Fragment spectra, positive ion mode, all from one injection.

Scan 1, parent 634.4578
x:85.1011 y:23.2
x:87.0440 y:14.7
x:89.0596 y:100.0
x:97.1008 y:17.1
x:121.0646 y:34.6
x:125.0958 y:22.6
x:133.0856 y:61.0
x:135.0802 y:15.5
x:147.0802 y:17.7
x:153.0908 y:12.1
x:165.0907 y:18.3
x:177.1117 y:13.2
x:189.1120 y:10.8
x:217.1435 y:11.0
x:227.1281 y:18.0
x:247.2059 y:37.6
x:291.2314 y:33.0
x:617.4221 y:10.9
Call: By mass alone: 133.0856 C6H13O3+, 121.0646 C8H9O+, 89.0596 C4H9O2+. No confident formula. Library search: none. tR 6.4 min.

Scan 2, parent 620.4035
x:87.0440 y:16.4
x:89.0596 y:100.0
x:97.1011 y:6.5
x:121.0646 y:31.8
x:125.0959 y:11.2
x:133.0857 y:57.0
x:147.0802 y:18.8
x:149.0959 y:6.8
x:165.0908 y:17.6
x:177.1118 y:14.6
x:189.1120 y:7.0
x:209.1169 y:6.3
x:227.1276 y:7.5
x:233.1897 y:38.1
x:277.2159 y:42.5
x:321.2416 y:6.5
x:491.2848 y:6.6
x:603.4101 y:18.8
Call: Ion formula probably C28H62NO11S+. A better scan would help confirm this. Confidence 0.74. tR 6.0 min.
Chance of each structure for C28H58O11S [M+NH4]+: 44% CCCCCCCCCCCCCCOCCOCCOCCOCCOCCOCCOCCOS(=O)(=O)O; 56% something else

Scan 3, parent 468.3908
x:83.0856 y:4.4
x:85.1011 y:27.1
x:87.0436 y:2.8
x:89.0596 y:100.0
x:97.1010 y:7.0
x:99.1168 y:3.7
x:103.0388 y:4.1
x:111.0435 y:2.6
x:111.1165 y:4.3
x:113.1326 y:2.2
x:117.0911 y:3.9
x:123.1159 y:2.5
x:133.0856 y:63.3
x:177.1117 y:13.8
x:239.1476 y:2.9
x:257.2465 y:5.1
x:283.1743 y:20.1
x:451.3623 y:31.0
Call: Assigned ions: 451.3623 C24H51O7+, 283.1743 C12H27O7+, 257.2465 C16H33O2+, 97.1010 C7H13+, 85.1011 C6H13+, 83.0856 C6H11+. Likely formula C24H50O7 ([M+NH4]+, ion C24H54NO7+). Class: Organooxygen compounds. Confidence 0.81. tR 6.3 min.
Chance of each structure for C24H50O7 [M+NH4]+: 38% Hexaethylene glycol monododecyl ether, CCCCCCCCCCCCOCCOCCOCCOCCOCCOCCO; 5% CCCCCCCCCCC(C)OCCOCCOCCOCCOCCOCCO (in silico); 57% something else

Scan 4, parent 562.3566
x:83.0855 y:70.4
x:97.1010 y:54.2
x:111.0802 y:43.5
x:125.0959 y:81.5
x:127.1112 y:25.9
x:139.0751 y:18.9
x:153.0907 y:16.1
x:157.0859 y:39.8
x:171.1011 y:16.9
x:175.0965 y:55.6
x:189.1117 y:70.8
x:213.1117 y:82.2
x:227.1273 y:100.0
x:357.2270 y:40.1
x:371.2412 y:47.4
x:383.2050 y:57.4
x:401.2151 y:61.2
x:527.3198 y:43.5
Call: Mass differences fit H2O + NH3 to 527.3198. Ion formula probably C28H52NO10+. tR 6.1 min.

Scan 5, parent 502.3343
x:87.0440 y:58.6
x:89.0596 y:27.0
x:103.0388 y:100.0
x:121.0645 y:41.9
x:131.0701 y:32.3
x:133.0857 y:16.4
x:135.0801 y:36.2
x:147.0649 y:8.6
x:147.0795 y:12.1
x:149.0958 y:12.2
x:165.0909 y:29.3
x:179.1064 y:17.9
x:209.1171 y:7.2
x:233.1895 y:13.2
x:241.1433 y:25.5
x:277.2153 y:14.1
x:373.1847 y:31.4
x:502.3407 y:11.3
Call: [M+NH4]+ of C26H44O8; best candidate, uncertain: CC(C)(C)CC(C)(C)c1ccc(OCCOCCOCCOCCOCCOCC(=O)O)cc1. Confidence 0.59. tR 6.0 min.
Chance of each structure for C26H44O8 [M+NH4]+: 59% CC(C)(C)CC(C)(C)c1ccc(OCCOCCOCCOCCOCCOCC(=O)O)cc1; 12% CCCCCCCCc1ccc(OCCOCCOCCOCCOCCOCC(=O)O)cc1; 3% CCCCCC(C)(C)c1ccc(OCCOCCOCCOCCOCCOCC(=O)O)cc1; 26% something else

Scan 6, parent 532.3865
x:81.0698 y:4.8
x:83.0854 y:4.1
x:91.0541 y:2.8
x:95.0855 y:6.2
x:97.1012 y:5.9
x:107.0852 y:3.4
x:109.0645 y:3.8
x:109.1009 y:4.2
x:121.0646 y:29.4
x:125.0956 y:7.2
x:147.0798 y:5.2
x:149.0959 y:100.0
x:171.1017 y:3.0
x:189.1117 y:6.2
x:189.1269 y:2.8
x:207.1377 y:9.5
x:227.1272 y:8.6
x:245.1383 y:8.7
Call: By mass alone: 149.0959 C10H13O+, 121.0646 C8H9O+, 95.0855 C7H11+. No confident formula. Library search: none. tR 6.2 min.

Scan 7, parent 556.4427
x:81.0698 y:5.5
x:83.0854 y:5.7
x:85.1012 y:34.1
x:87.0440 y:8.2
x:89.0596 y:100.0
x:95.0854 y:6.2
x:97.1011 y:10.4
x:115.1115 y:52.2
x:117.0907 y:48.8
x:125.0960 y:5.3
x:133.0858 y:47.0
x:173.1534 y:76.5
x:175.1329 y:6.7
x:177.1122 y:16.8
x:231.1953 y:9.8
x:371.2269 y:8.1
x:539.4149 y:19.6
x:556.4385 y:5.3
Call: Mass differences fit NH3 to 539.4149. Tentatively Octaethylene glycol monododecyl ether, CCCCCCCCCCCCOCCOCCOCCOCCOCCOCCOCCOCCO or a related isomer (C28H58O9, [M+NH4]+). Class: Organooxygen compounds. A better scan would help confirm this. Confidence 0.60. tR 6.2 min.
Chance of each structure for C28H58O9 [M+NH4]+: 60% Octaethylene glycol monododecyl ether, CCCCCCCCCCCCOCCOCCOCCOCCOCCOCCOCCOCCO; 40% something else

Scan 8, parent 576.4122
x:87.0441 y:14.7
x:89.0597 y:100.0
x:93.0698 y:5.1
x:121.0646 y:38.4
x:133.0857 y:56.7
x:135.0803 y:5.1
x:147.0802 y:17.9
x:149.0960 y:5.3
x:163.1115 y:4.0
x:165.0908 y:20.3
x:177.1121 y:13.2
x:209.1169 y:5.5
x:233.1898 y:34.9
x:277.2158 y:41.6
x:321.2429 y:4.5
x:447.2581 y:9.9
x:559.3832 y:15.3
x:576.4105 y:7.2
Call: Fragment formulas: 277.2158 C18H29O2+, 133.0857 C6H13O3+, 121.0646 C8H9O+, 89.0597 C4H9O2+. [M+NH4]+ of C30H54O9; best candidate, uncertain: Anapoe-X-114, CC(C)(C)CC(C)(C)c1ccc(OCCOCCOCCOCCOCCOCCOCCOCCO)cc1. Confidence 0.52. tR 6.0 min.
Chance of each structure for C30H54O9 [M+NH4]+: 52% Anapoe-X-114, CC(C)(C)CC(C)(C)c1ccc(OCCOCCOCCOCCOCCOCCOCCOCCO)cc1; 11% CCCCCCCCc1ccc(OCCOCCOCCOCCOCCOCCOCCOCCO)cc1; 37% something else

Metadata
Organism listed for the study: Homo sapiens
Instrument: Q Exactive
Extract: ethanol
Material: surface swab
Setting: house
Data set: Homechem LCMS data
Keywords: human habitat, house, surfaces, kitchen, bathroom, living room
